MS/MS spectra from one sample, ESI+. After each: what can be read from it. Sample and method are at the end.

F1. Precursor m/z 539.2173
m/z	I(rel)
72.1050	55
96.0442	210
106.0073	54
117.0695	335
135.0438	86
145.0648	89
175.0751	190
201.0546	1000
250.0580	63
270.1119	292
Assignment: Small ions: 117.0695 C9H9+, 96.0442 C5H6NO+. Candidate ion formulas, none certain: C32H31N2O6+ 0.47. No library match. Retention 586 s.

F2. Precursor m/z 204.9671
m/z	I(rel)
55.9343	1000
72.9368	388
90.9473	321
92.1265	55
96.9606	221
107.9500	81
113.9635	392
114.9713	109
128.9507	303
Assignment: Likely inorganic or metal-containing ion. Retention 569 s.

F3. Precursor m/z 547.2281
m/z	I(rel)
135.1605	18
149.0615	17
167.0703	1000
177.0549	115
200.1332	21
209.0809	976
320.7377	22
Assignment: Small ions: 167.0703 C9H11O3+. Candidate ion formulas, none certain: C27H35N2O10+ 0.18. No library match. Retention 557 s.

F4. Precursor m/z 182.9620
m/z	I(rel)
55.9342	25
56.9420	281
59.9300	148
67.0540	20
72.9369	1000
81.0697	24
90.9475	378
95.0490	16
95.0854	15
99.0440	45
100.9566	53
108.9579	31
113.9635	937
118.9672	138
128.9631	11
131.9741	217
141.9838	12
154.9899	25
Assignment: Likely inorganic or metal-containing ion. Retention 566 s.

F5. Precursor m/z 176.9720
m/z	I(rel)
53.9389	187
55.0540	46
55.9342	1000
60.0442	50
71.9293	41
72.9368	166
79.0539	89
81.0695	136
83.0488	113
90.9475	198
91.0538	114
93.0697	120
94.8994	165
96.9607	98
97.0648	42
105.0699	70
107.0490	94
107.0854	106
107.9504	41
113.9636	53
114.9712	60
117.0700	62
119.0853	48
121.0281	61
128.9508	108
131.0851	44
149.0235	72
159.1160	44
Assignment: Likely inorganic or metal-containing ion. Retention 563 s.

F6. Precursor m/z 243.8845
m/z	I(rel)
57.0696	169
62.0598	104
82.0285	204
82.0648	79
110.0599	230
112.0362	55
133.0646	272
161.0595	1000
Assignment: No formula scored well. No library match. Retention 566 s.

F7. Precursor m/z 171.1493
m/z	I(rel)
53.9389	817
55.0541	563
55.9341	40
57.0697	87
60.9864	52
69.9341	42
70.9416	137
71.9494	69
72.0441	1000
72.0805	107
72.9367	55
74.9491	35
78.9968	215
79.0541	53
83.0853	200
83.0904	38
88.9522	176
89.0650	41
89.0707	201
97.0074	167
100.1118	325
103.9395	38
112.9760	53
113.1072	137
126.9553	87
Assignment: Ion C9H19N2O+, likely [M+H]+ of C9H18N2O; structure open. Retention 580 s.

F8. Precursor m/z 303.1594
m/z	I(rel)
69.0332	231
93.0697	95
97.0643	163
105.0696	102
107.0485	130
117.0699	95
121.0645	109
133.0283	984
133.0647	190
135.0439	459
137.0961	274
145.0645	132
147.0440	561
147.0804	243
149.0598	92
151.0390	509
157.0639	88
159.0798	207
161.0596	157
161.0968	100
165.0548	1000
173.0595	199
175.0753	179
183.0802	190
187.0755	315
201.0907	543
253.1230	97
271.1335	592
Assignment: Precursor loses CH4O to 271.1335. Best ion formula, uncertain: C18H23O4+. Retention 608 s.

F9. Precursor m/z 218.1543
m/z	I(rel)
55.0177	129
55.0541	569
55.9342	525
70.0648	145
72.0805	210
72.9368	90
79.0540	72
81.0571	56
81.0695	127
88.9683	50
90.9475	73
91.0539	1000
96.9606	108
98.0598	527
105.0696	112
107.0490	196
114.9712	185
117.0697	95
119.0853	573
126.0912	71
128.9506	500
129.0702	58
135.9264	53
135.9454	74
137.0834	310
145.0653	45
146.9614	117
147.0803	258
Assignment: Tentatively the lipid FA 10:4 amide of pyrrolidine (C14H19NO, [M+H]+). Retention 590 s.

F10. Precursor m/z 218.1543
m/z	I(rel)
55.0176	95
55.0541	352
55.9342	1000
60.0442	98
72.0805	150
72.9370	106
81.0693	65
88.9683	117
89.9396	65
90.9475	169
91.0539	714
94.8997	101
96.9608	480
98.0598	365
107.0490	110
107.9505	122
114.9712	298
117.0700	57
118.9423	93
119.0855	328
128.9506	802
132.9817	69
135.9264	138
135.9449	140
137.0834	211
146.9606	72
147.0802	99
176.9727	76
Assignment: Small ions: 98.0598 C5H8NO+, 91.0539 C7H7+, 55.0541 C4H7+. Commonly read as 91.0539 (benzyl or tropylium), though other structures fit. No formula scored well. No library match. Retention 569 s.

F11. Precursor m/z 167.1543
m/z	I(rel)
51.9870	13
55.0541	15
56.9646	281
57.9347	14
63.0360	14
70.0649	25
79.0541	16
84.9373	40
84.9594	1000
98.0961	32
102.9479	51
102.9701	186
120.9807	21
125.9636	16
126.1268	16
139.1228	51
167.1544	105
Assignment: Best ion formula, uncertain: C10H19N2+. This spectrum alone may not be enough to confirm it. Some main peaks are unassigned, so the spectrum may be mixed. Retention 580 s.

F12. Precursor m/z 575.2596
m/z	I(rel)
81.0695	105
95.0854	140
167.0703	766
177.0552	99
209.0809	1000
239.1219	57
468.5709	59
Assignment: Small ions: 167.0703 C9H11O3+, 95.0854 C7H11+, 81.0695 C6H9+. No formula scored well. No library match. Retention 557 s.

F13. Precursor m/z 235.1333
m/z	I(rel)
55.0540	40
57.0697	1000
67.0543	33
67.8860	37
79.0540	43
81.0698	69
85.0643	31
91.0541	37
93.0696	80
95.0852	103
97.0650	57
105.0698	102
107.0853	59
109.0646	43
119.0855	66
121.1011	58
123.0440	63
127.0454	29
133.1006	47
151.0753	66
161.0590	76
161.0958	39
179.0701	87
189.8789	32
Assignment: Ion C14H19O3+, likely [M+H]+ of C14H18O3; structure open. Retention 614 s.

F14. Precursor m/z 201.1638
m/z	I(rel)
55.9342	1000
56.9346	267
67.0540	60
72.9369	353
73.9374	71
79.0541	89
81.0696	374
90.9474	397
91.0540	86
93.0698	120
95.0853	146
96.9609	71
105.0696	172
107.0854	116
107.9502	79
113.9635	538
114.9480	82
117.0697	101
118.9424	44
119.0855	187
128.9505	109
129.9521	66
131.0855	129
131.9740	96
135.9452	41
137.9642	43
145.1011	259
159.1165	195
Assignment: Precursor loses C3H6 to 159.1165, C4H8 to 145.1011. Assigned ions: 159.1165 C12H15+, 145.1011 C11H13+, 119.0855 C9H11+, 81.0696 C6H9+. Best ion formula, uncertain: C15H21+. Some main peaks are unassigned, so the spectrum may be mixed. Retention 605 s.

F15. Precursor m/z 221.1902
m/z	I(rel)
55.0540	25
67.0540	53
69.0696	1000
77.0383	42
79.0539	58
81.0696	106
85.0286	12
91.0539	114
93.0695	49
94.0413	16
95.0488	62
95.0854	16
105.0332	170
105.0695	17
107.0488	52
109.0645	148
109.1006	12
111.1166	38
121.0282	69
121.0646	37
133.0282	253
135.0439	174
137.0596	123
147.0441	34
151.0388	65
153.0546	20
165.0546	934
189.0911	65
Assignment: Main product ions: 109.0645 C7H9O+, 95.0488 C6H7O+, 91.0539 C7H7+, 81.0696 C6H9+, 79.0539 C6H7+, 69.0696 C5H9+. Ion formula C15H25O+; adduct and structure open. Retention 587 s.

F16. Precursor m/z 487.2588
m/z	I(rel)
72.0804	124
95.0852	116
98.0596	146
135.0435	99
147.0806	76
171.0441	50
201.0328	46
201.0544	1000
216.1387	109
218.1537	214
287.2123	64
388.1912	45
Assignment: Small ions: 98.0596 C5H8NO+, 95.0852 C7H11+, 72.0804 C4H10N+. Candidate ion formulas, none certain: C30H35N2O4+ 0.64; C22H39N4O6S+ 0.09. The first would be C30H34N2O4 as [M+H]+. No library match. Retention 565 s.

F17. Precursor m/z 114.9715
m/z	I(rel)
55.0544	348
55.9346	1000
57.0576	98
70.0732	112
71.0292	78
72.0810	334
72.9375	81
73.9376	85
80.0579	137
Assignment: Likely iron adduct ion: FeC2H5NO+. Retention 540 s.

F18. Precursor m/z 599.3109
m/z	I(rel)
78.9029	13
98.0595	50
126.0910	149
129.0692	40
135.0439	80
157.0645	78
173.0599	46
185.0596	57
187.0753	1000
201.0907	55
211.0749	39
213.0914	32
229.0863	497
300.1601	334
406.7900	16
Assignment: Small ions: 126.0910 C7H12NO+. Candidate ion formulas, none certain: C36H43N2O6+ 0.14. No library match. Retention 578 s.

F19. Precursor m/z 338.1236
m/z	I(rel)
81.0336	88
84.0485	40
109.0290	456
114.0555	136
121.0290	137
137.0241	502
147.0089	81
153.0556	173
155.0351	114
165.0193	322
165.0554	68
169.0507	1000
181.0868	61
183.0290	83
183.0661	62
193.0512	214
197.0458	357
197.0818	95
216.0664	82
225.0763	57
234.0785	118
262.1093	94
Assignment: Small ions: 169.0507 C9H5N4+, 81.0336 C5H5O+. No formula scored well. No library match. Retention 521 s.

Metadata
Species: Piper
Instrument: Orbitrap ID-X
Preparation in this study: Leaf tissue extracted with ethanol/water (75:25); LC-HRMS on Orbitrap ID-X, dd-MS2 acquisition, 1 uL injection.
This injection: extract: ethanol/water 75:25; method: LC-HRMS Orbitrap ID-X, dd-MS2, 1 uL injection; material: leaf
Title: Piper Plants LC-HRMS Screening
